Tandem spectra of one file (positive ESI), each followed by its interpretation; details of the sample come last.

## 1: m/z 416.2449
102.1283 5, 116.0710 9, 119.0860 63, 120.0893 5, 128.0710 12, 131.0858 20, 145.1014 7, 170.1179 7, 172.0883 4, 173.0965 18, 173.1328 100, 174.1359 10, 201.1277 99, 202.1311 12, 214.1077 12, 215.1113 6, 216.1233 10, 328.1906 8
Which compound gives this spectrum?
By mass alone: 173.1328 C13H17+, 131.0858 C10H11+, 119.0860 C9H11+. tR 1838 s.

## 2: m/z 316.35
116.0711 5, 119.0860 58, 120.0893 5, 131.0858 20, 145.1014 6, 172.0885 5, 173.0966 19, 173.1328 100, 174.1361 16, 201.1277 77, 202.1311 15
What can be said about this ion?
By mass alone: 116.0711 C5H10NO2+. tR 1832 s.

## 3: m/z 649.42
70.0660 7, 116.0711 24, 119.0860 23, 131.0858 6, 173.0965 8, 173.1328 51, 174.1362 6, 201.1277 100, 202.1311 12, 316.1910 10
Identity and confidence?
By mass alone: 173.1328 C13H17+, 119.0860 C9H11+, 116.0711 C5H10NO2+. tR 1832 s.

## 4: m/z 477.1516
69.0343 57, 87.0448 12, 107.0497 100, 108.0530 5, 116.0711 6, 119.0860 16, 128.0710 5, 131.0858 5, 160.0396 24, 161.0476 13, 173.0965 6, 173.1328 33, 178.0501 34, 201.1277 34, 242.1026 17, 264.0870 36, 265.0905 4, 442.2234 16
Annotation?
By mass alone: 173.1328 C13H17+, 107.0497 C7H7O+, 69.0343 C4H5O+. tR 1839 s.

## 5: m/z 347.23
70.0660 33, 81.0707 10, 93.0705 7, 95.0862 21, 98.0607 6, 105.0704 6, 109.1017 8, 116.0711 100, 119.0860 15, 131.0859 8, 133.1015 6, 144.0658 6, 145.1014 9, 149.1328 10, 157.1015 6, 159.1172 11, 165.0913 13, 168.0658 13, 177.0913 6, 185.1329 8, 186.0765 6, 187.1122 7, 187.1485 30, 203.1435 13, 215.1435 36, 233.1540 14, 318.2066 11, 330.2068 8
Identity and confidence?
By mass alone: 116.0711 C5H10NO2+, 95.0862 C7H11+, 70.0660 C4H8N+. tR 1835 s.

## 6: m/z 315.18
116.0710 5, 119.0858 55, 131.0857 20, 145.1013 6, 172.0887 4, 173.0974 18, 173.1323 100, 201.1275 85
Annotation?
By mass alone: 119.0858 C9H11+. tR 1838 s.

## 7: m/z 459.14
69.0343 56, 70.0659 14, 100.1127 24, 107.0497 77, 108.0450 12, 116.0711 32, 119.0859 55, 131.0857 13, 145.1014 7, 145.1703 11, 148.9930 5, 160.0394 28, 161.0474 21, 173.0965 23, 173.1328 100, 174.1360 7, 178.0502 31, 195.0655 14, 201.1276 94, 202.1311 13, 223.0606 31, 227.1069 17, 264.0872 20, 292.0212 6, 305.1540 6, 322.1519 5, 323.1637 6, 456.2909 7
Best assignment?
By mass alone: 173.1328 C13H17+, 107.0497 C7H7O+, 69.0343 C4H5O+. tR 1843 s.

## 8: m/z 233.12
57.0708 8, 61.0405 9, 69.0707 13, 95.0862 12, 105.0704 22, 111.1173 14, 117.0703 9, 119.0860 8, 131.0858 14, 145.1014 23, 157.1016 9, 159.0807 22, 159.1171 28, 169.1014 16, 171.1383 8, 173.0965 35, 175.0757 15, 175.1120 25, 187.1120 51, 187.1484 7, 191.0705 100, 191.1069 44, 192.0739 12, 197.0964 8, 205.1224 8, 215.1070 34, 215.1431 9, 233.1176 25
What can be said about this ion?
By mass alone: 111.1173 C8H15+, 95.0862 C7H11+, 69.0707 C5H9+. tR 1845 s.

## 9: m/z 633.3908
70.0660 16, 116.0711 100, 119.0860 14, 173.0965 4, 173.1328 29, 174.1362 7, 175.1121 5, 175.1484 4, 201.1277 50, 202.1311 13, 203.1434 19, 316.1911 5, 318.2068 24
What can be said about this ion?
By mass alone: 173.1328 C13H17+, 116.0711 C5H10NO2+, 70.0660 C4H8N+. tR 1845 s.

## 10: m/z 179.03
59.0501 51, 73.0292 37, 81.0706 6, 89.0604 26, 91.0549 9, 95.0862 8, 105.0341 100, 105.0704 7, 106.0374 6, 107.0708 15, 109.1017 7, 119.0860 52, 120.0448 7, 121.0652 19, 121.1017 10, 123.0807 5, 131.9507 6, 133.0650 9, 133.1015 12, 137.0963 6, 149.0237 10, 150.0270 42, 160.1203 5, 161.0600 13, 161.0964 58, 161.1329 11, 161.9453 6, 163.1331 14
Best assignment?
By mass alone: 91.0549 C7H7+. tR 1833 s.

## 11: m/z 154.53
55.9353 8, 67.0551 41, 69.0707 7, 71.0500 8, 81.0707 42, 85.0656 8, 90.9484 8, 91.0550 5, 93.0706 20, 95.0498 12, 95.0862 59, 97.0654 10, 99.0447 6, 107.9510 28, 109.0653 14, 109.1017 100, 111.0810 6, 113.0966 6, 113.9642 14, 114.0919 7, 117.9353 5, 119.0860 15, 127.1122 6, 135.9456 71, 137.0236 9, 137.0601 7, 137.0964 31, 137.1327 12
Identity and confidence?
Unknown. tR 1841 s.

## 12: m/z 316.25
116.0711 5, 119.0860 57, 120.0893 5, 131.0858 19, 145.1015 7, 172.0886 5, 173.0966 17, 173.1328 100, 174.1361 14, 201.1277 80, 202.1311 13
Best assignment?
By mass alone: 116.0711 C5H10NO2+. tR 1833 s.

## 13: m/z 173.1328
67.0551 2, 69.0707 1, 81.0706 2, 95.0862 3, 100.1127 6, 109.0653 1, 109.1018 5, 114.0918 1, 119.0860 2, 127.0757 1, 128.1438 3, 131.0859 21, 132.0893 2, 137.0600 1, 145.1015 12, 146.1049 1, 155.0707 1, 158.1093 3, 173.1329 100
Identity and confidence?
By mass alone: 145.1015 C11H13+, 131.0859 C10H11+, 95.0862 C7H11+. tR 1830 s.

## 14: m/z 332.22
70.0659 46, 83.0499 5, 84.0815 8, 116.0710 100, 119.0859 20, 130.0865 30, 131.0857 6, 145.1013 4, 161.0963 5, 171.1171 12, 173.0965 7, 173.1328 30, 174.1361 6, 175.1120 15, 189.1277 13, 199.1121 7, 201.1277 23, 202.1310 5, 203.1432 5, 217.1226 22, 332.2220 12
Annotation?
By mass alone: 119.0859 C9H11+, 116.0710 C5H10NO2+, 70.0659 C4H8N+. tR 1841 s.

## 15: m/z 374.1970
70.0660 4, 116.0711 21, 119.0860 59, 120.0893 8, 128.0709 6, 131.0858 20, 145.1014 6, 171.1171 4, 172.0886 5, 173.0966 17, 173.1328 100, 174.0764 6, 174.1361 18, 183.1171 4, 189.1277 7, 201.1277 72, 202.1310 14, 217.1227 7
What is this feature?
By mass alone: 173.1328 C13H17+, 119.0860 C9H11+, 116.0711 C5H10NO2+. tR 1839 s.

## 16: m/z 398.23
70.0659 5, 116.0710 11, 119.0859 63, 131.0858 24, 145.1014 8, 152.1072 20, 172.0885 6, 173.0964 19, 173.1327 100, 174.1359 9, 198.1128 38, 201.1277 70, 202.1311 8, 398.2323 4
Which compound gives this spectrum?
By mass alone: 173.1327 C13H17+, 131.0858 C10H11+, 119.0859 C9H11+. tR 1840 s.

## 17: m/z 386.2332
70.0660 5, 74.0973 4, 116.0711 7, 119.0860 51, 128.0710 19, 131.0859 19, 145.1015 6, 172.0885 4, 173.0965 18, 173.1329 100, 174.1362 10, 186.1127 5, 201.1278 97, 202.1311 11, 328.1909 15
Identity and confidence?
By mass alone: 173.1329 C13H17+, 131.0859 C10H11+, 119.0860 C9H11+. tR 1846 s.

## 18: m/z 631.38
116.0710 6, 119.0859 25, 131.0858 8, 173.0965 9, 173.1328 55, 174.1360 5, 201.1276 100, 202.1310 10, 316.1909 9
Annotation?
By mass alone: 173.1328 C13H17+, 131.0858 C10H11+, 119.0859 C9H11+. tR 1845 s.

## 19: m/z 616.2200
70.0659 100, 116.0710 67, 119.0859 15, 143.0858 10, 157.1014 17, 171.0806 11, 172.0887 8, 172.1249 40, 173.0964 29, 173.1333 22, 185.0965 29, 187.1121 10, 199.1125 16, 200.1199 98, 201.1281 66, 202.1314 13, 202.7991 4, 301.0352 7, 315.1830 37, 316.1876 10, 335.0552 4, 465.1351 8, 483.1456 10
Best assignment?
By mass alone: 173.1333 C13H17+, 116.0710 C5H10NO2+, 70.0659 C4H8N+. tR 1834 s.

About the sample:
Organism: Aspergillus aculeatus
Instrument: Q Exactive
Title: FAC-MS A terreus
Keywords: FAC-MS
